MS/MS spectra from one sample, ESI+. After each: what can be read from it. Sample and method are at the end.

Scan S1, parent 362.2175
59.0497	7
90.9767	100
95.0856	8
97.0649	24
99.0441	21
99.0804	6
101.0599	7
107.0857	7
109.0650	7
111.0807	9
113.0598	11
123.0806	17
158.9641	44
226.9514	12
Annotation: Best ion formula, uncertain: C17H32NO7+. A better scan would help confirm this. Some main peaks are unassigned, so the spectrum may be mixed. RT = 285 s

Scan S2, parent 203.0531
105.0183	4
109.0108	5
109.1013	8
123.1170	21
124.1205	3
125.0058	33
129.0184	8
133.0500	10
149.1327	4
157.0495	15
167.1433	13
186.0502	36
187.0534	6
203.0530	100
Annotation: Likely Diphenylsulfoxide, [O-][S+](c1ccccc1)c1ccccc1 (C12H10OS, [M+H]+). RT = 285 s

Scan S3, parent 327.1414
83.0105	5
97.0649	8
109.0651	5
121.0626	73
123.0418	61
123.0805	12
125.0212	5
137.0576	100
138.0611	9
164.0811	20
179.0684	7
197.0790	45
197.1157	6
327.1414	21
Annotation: C14H24NaO7+; most likely C14H24O7 as [M+Na]+. No structure assigned. (p = 0.76). RT = 287 s.
Fragment ions: m/z 83.0105 C2H4NaO2+; m/z 97.0649 C6H9O+; m/z 109.0651 C7H9O+; m/z 121.0626 C6H10NaO+; m/z 123.0418 C5H8NaO2+; m/z 125.0212 C4H6NaO3+; m/z 137.0576 C6H10NaO2+; m/z 179.0684 C8H12NaO3+; m/z 197.0790 C8H14NaO4+; m/z 197.1157 C9H18NaO3+; m/z 327.1414 C14H24NaO7+ (precursor)

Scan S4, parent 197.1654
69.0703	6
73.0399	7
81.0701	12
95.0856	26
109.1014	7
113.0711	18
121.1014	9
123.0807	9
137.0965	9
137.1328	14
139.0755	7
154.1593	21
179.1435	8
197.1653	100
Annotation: Best ion formula, uncertain: C11H21N2O+. The call may need more than this one scan. (p = 0.83). RT = 287 s.
Fragment ions: m/z 69.0703 C5H9+; m/z 73.0399 C2H5N2O+; m/z 81.0701 C6H9+; m/z 95.0856 C7H11+; m/z 109.1014 C8H13+ (loss of C3H8N2O); m/z 113.0711 C5H9N2O+ (loss of C6H12); m/z 121.1014 C9H13+ (loss of C2H8N2O); m/z 137.0965 C9H13O+ (loss of C2H8N2); m/z 137.1328 C10H17+ (loss of CH4N2O); m/z 154.1593 C10H20N+ (loss of HNCO); m/z 197.1653 C11H21N2O+ (precursor)

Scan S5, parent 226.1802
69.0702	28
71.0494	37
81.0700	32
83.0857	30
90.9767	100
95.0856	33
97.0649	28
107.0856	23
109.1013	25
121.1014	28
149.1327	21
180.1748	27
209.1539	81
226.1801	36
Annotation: Best ion formula, uncertain: C13H24NO2+. (p = 0.88). RT = 287 s.
Fragment ions: m/z 69.0702 C5H9+; m/z 71.0494 C4H7O+; m/z 81.0700 C6H9+; m/z 83.0857 C6H11+; m/z 95.0856 C7H11+; m/z 97.0649 C6H9O+; m/z 107.0856 C8H11+; m/z 109.1013 C8H13+; m/z 121.1014 C9H13+; m/z 149.1327 C11H17+ (loss of C2H7NO2); m/z 180.1748 C12H22N+ (loss of CH2O2); m/z 209.1539 C13H21O2+ (loss of NH3); m/z 226.1801 C13H24NO2+ (precursor)

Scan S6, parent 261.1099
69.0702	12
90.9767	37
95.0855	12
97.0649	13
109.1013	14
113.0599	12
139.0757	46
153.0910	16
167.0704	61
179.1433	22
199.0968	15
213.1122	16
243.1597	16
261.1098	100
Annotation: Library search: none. No confident formula. Low-mass fragments fit 139.0757 C8H11O2+, 113.0599 C6H9O2+, 109.1013 C8H13+, 97.0649 C6H9O+, 95.0855 C7H11+, 69.0702 C5H9+. RT = 288 s

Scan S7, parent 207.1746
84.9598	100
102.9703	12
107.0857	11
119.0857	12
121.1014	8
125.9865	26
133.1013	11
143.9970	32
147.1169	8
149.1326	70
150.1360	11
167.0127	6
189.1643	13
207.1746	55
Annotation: Composition C14H23O+; not identified further. RT = 289 s

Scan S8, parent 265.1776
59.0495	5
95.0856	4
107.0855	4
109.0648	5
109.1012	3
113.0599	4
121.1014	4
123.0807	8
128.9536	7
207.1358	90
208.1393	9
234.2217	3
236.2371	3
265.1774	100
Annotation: Best ion formula, uncertain: C14H26NaO3+. (p = 0.82). RT = 291 s.
Fragment ions: m/z 59.0495 C3H7O+; m/z 95.0856 C7H11+; m/z 107.0855 C8H11+; m/z 109.0648 C7H9O+; m/z 113.0599 C6H9O2+; m/z 121.1014 C9H13+; m/z 207.1358 C11H20NaO2+ (loss of C3H6O); m/z 265.1774 C14H26NaO3+ (precursor)

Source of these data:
Instrument: Q Exactive
Sample metadata: run type: blank
Study: Nicotine Feeding Response Metabolomics
